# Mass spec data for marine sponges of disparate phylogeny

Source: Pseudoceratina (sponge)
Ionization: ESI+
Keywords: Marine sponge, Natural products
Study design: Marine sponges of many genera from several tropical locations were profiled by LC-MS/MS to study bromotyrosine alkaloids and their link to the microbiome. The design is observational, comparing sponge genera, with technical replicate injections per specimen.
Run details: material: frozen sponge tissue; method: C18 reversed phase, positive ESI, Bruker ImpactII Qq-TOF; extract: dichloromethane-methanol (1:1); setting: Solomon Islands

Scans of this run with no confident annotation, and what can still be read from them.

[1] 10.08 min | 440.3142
84.081 (100) <C5H10N+>
98.984 (50)
122.071 (21)
126.102 (68)
130.086 (99) <C6H12NO2+>
138.066 (22)
144.113 (52)
172.107 (79)
189.134 (57)
397.271 (73) <C26H37O3+ (loss of C2H5N)>
422.302 (21) <C28H40NO2+ (loss of H2O)>
440.312 (83) <C28H42NO3+ precursor>
Annotation: Best ion formula, uncertain: C28H42NO3+. This scan alone may not settle the call. Confidence 0.73.

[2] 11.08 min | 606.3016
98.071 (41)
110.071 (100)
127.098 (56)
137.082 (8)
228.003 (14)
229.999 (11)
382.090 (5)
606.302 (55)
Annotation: Candidate ion formulas, none certain: C28H49NO11P+ (100% of fragment height).

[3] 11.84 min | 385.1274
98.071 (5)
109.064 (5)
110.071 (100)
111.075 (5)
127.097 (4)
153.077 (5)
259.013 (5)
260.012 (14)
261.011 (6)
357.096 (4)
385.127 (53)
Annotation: Unassigned.

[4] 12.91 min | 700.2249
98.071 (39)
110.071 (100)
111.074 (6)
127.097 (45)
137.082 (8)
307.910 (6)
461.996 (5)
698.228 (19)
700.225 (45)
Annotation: Candidate ion formulas, none certain: C27H42NO20+ (82% of fragment height).

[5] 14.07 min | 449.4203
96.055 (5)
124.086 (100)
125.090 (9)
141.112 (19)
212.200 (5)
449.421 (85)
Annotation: Candidate ion formulas, none certain: C27H53N4O+ (86% of fragment height).

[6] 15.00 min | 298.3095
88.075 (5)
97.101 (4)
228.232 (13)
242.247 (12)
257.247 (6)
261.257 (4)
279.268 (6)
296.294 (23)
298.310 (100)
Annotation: C19H40NO+; most likely C19H39NO as [M+H]+. No structure assigned.

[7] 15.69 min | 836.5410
86.096 (14) <C5H12N+>
184.073 (40)
369.337 (7) <C23H45O3+>
477.335 (5)
653.475 (100)
654.479 (39)
655.483 (8)
777.470 (11) <C41H71NaO10P+ (loss of C3H9N)>
836.542 (81) <C44H80NNaO10P+ precursor>
Annotation: C44H80NNaO10P+; most likely C44H80NO10P as [M+Na]+. No structure assigned. Likely class: Glycerophospholipids. Confidence 0.90.

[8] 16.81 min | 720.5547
168.078 (10) <C5H15NO3P+>
184.073 (100) <C5H15NO4P+>
185.076 (6)
720.554 (21) <C39H79NO8P+ precursor>
Annotation: C39H79NO8P+; most likely C39H78NO8P as [M+H]+. No structure assigned. Likely class: Glycerophospholipids. Confidence 0.83.
